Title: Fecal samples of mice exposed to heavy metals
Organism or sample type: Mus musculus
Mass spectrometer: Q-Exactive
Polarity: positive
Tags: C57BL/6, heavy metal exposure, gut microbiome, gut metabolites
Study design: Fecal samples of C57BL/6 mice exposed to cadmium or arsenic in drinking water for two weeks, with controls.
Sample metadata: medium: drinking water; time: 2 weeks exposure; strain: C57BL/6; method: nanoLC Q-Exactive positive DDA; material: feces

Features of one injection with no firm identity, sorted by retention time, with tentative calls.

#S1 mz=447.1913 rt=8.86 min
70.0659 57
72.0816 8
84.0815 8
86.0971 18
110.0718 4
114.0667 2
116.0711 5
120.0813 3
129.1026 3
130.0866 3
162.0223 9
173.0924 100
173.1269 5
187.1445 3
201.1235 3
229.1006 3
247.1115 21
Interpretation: Tentative composition C18H31N4O7S+.
Fragment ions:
  70.0659 C4H8N+
  72.0816 C4H10N+
  84.0815 C5H10N+
  86.0971 C5H12N+
  116.0711 C5H10NO2+
  162.0223 C5H8NO3S+
  173.0924 C7H13N2O3+
  247.1115 C10H19N2O3S+

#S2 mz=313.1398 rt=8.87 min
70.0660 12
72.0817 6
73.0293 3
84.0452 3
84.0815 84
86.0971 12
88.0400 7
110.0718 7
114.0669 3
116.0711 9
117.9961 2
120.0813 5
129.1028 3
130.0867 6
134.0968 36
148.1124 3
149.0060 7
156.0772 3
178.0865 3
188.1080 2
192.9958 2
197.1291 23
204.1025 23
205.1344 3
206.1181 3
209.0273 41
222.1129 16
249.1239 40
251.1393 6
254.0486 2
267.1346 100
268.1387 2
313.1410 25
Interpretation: Tentative composition C14H21N2O6+.
Fragment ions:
  70.0660 C4H8N+
  72.0817 C4H10N+
  84.0815 C5H10N+
  86.0971 C5H12N+
  88.0400 C3H6NO2+
  116.0711 C5H10NO2+ (loss of C9H11NO4)
  120.0813 C8H10N+ (loss of C6H11NO6)
  130.0867 C6H12NO2+ (loss of C8H9NO4)
  134.0968 C9H12N+ (loss of C5H9NO6)
  197.1291 C10H17N2O2+ (loss of C4H4O4)
  204.1025 C12H14NO2+ (loss of C2H7NO4)
  222.1129 C12H16NO3+ (loss of C2H5NO3)
  249.1239 C13H17N2O3+ (loss of CH2O2 + H2O)
  251.1393 C13H19N2O3+ (loss of CH2O3)
  267.1346 C13H19N2O4+ (loss of CH2O2)
  313.1410 C14H21N2O6+ precursor
Ranked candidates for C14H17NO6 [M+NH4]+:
  2-[[(1R)-1-carboxy-2-phenylethyl]amino]pentanedioic acid, O=C(O)CCC(NC(Cc1ccccc1)C(=O)O)C(=O)O: 0.12
  not listed: 0.88

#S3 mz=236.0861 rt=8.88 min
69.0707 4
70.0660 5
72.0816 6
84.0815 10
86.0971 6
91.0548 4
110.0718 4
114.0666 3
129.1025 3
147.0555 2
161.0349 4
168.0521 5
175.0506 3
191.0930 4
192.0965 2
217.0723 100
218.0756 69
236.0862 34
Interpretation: C10H11N4O3+; most likely C10H10N4O3 as [M+H]+. No structure assigned. What was isolated is the M+1 isotope of that ion.

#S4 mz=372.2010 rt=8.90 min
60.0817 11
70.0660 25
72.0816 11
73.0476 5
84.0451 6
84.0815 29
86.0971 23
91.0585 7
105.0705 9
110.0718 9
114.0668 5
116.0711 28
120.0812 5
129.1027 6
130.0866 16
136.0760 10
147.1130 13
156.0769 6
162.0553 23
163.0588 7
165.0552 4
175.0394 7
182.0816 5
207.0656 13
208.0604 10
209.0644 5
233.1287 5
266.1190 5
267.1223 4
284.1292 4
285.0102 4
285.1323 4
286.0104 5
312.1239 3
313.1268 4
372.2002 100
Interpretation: Precursor loses C3H9N to 313.1268. By mass alone: 156.0769 C6H10N3O2+, 147.1130 C6H15N2O2+, 120.0812 C8H10N+, 116.0711 C5H10NO2+, 105.0705 C8H9+, 86.0971 C5H12N+, 84.0815 C5H10N+, 84.0451 C4H6NO+, 72.0816 C4H10N+, 70.0660 C4H8N+, 60.0817 C3H10N+.

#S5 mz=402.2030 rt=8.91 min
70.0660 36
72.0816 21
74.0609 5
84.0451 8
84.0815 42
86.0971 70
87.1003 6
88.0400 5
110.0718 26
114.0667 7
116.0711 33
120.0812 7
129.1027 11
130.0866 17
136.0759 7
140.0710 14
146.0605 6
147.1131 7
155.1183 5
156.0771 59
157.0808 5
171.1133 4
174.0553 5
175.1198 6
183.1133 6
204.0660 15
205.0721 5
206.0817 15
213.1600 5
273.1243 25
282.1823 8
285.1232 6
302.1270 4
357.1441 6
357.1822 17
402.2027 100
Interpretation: Candidate ion formulas, none certain: C21H28N3O5+ 0.49. Precursor loses CH3NO to 357.1822. By mass alone: 156.0771 C6H10N3O2+, 147.1131 C6H15N2O2+, 120.0812 C8H10N+, 116.0711 C5H10NO2+, 88.0400 C3H6NO2+, 86.0971 C5H12N+, 84.0815 C5H10N+, 84.0451 C4H6NO+, 74.0609 C3H8NO+, 72.0816 C4H10N+, 70.0660 C4H8N+.

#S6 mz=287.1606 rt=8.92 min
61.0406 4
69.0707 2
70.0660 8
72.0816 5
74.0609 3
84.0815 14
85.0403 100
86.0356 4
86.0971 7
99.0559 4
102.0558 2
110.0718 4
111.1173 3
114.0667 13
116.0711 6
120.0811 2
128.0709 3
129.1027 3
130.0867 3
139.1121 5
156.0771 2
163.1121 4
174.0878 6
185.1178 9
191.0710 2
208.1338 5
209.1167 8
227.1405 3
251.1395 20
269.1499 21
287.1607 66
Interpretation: Tentative composition C13H23N2O5+. This scan alone may not settle the call.
Fragment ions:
  70.0660 C4H8N+
  72.0816 C4H10N+
  84.0815 C5H10N+
  85.0403 C3H5N2O+
  86.0971 C5H12N+
  99.0559 C4H7N2O+ (loss of C9H16O4)
  116.0711 C5H10NO2+ (loss of C8H13NO3)
  139.1121 C9H15O+ (loss of C4H8N2O4)
  185.1178 C10H17O3+ (loss of C3H6N2O2)
  208.1338 C12H18NO2+ (loss of CH5NO3)
  251.1395 C13H19N2O3+ (loss of 2 H2O)
  269.1499 C13H21N2O4+ (loss of H2O)
  287.1607 C13H23N2O5+ precursor

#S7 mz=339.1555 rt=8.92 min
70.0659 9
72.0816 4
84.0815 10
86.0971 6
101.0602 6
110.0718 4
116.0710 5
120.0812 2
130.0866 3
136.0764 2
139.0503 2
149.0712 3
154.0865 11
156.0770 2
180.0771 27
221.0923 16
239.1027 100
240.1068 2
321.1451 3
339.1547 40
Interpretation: Tentative composition C16H23N2O6+. Another ion of the same compound would help confirm this.
Fragment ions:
  70.0659 C4H8N+
  84.0815 C5H10N+
  86.0971 C5H12N+
  101.0602 C5H9O2+
  116.0710 C5H10NO2+
  154.0865 C8H12NO2+ (loss of C8H11NO4)
  221.0923 C11H13N2O3+ (loss of C5H10O3)
  239.1027 C11H15N2O4+ (loss of C5H8O2)
  339.1547 C16H23N2O6+ precursor

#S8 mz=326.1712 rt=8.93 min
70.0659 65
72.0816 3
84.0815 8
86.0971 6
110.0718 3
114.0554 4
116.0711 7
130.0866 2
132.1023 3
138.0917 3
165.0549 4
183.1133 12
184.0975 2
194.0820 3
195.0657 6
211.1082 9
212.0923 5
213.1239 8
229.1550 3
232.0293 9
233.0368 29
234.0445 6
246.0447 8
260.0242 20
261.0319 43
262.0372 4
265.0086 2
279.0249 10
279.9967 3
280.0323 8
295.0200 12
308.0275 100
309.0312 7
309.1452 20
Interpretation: Ion formula C15H24N3O5+; adduct and structure open. This scan alone may not settle the call. Much of the strong signal is not assigned to this ion.

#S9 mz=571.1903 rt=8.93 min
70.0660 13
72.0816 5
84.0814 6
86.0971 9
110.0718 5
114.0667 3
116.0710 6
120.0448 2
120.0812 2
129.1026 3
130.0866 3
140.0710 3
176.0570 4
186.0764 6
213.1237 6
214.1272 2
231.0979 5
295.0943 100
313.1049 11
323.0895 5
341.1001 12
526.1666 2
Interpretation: C24H27N8O9+; most likely C24H26N8O9 as [M+H]+. No structure assigned. Likely class: Carboxylic acids and derivatives.
Fragment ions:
  70.0660 C4H8N+
  72.0816 C4H10N+
  84.0814 C5H10N+
  86.0971 C5H12N+
  110.0718 C5H8N3+
  116.0710 C5H10NO2+
  186.0764 C8H12NO4+
  213.1237 C10H17N2O3+
  231.0979 C9H15N2O5+
Ranked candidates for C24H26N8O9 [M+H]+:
  Nc1nc2ncc(CNc3ccc(C(=O)NC(CCC(=O)O)C(=O)NC(CCC(=O)O)C(=O)O)cc3)nc2c(=O)[nH]1: 0.33
  Nc1nc2ncc(CNc3ccc(C(=O)NC(CCC(=O)OC(=O)C(N)CCC(=O)O)C(=O)O)cc3)nc2c(=O)[nH]1: 0.14
  Nc1nc(O)c2nc(CNc3ccc(C(=O)NC(CCC(=O)NC(CCC(=O)O)C(=O)O)C(=O)O)cc3)cnc2n1: 0.09
  Nc1nc2ncc(CNc3ccc(C(=O)NC(CC(C(=O)O)C(=O)C(N)CCC(=O)O)C(=O)O)cc3)nc2c(=O)[nH]1: 0.04
  Nc1nc2ncc(CNc3ccc(C(=O)NC(CCC(=O)O)C(=O)OC(=O)CCC(N)C(=O)O)cc3)nc2c(=O)[nH]1: 0.03
  not listed: 0.37

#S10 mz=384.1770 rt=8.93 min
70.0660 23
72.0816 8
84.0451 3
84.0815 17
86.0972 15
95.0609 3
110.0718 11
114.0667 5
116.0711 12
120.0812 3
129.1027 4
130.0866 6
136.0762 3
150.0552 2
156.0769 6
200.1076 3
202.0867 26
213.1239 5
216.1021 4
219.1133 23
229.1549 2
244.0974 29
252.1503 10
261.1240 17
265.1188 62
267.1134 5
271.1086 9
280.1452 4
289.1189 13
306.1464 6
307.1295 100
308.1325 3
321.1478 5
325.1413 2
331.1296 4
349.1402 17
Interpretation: Tentative composition C17H26N3O7+.
Fragment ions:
  70.0660 C4H8N+
  72.0816 C4H10N+
  84.0815 C5H10N+
  86.0972 C5H12N+
  110.0718 C5H8N3+
  114.0667 C4H8N3O+
  116.0711 C5H10NO2+
  130.0866 C6H12NO2+
  156.0769 C6H10N3O2+
  202.0867 C12H12NO2+ (loss of C5H14N2O5)
  213.1239 C10H17N2O3+ (loss of C7H9NO4)
  219.1133 C12H15N2O2+ (loss of C5H11NO5)
  244.0974 C14H14NO3+ (loss of C3H12N2O4)
  252.1503 C16H18N3+ (loss of CH8O7)
  261.1240 C14H17N2O3+ (loss of C3H9NO4)
  265.1188 C13H17N2O4+ (loss of C4H9NO3)
  267.1134 C16H15N2O2+ (loss of CH11NO5)
  271.1086 C15H15N2O3+ (loss of C2H11NO4)
  289.1189 C15H17N2O4+ (loss of C2H9NO3)
  306.1464 C15H20N3O4+ (loss of C2H6O3)
  307.1295 C15H19N2O5+ (loss of C2H7NO2)
  321.1478 C16H21N2O5+ (loss of CH5NO2)
  349.1402 C17H21N2O6+ (loss of H2O + NH3)

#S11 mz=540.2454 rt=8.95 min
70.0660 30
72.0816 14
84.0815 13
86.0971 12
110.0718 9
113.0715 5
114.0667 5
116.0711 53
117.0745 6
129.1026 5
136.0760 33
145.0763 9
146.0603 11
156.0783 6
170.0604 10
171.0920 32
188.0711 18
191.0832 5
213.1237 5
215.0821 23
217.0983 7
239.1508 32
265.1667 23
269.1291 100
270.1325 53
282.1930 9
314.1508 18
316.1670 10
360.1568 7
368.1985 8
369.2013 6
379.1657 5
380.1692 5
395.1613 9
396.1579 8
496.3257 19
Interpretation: By mass alone: 171.0920 C11H11N2+, 145.0763 C9H9N2+, 116.0711 C5H10NO2+, 86.0971 C5H12N+, 84.0815 C5H10N+, 72.0816 C4H10N+, 70.0660 C4H8N+.

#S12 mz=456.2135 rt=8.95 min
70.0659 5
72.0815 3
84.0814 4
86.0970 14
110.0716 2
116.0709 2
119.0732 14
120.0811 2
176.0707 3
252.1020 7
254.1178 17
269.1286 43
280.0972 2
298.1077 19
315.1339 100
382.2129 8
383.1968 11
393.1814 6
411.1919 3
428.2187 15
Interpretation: [M+H]+ of C24H29N3O6; a weak lead is Renieramide, CC(C)CC1NC(=O)C(N)Cc2ccc(O)c(c2)Oc2ccc(cc2)CC(C(=O)O)NC1=O or something close to it. Likely class: Carboxylic acids and derivatives.
Fragment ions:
  70.0659 C4H8N+
  86.0970 C5H12N+
  119.0732 C8H9N+•
  252.1020 C16H14NO2+
  254.1178 C16H16NO2+
  269.1286 C16H17N2O2+ (loss of C8H13NO4)
  298.1077 C17H16NO4+ (loss of C7H14N2O2)
  315.1339 C17H19N2O4+ (loss of C7H11NO2)
  382.2129 C22H28N3O3+ (loss of C2H2O3)
  383.1968 C22H27N2O4+ (loss of C2H3NO2)
  393.1814 C23H25N2O4+ (loss of CH5NO2)
  428.2187 C23H30N3O5+ (loss of CO)
Ranked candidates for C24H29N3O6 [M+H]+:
  Renieramide, CC(C)CC1NC(=O)C(N)Cc2ccc(O)c(c2)Oc2ccc(cc2)CC(C(=O)O)NC1=O: 0.33
  CCC(C)C1NC(=O)C(N)Cc2ccc(O)c(c2)Oc2ccc(cc2)CC(C(=O)O)NC1=O (in silico): 0.07
  not listed: 0.60

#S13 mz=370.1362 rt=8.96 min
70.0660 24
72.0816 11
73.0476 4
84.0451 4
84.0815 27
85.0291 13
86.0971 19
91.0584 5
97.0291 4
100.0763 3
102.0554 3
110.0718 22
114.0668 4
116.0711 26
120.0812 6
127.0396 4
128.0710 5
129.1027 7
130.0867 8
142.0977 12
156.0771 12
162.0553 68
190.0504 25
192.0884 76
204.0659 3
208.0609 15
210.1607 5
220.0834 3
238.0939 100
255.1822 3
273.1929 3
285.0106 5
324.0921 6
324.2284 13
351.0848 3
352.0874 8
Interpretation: Candidate ion formulas, none certain: C14H20N5O7+ 0.32. Precursor loses C5H8O4 to 238.0939. By mass alone: 156.0771 C6H10N3O2+, 142.0977 C6H12N3O+, 120.0812 C8H10N+, 116.0711 C5H10NO2+, 86.0971 C5H12N+, 85.0291 C4H5O2+, 84.0815 C5H10N+, 72.0816 C4H10N+, 70.0660 C4H8N+.

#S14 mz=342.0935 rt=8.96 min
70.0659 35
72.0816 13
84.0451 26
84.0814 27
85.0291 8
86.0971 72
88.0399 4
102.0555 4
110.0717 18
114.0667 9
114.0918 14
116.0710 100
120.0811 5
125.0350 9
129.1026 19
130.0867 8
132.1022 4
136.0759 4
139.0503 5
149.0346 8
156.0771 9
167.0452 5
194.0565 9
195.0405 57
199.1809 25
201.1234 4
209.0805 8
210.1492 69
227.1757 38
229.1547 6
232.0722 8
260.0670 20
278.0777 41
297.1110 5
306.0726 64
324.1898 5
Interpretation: Tentative composition C13H16N3O8+.
Fragment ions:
  70.0659 C4H8N+
  72.0816 C4H10N+
  84.0451 C4H6NO+
  84.0814 C5H10N+
  85.0291 C4H5O2+
  86.0971 C5H12N+
  88.0399 C3H6NO2+
  110.0717 C5H8N3+
  114.0667 C4H8N3O+
  114.0918 C6H12NO+
  116.0710 C5H10NO2+
  120.0811 C8H10N+
  125.0350 C5H5N2O2+
  130.0867 C6H12NO2+
  139.0503 C6H7N2O2+
  149.0346 C7H5N2O2+ (loss of C6H11NO6)
  156.0771 C6H10N3O2+ (loss of C7H6O6)
  167.0452 C7H7N2O3+ (loss of C6H9NO5)
  194.0565 C8H8N3O3+ (loss of C5H8O5)
  195.0405 C8H7N2O4+ (loss of C5H9NO4)
  232.0722 C11H10N3O3+ (loss of C2H6O5)
  260.0670 C12H10N3O4+ (loss of CH6O4)
  278.0777 C12H12N3O5+ (loss of CH2O2 + H2O)
  306.0726 C13H12N3O6+ (loss of 2 H2O)

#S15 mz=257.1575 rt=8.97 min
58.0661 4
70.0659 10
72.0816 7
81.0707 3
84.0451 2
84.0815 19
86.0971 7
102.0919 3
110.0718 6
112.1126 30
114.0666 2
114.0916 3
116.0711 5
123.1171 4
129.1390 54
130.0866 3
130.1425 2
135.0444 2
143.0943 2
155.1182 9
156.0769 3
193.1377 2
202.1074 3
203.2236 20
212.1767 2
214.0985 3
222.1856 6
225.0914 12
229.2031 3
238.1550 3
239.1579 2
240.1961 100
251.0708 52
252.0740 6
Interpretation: By mass alone: 129.1390 C7H17N2+, 116.0711 C5H10NO2+, 86.0971 C5H12N+, 84.0815 C5H10N+, 72.0816 C4H10N+, 70.0659 C4H8N+.
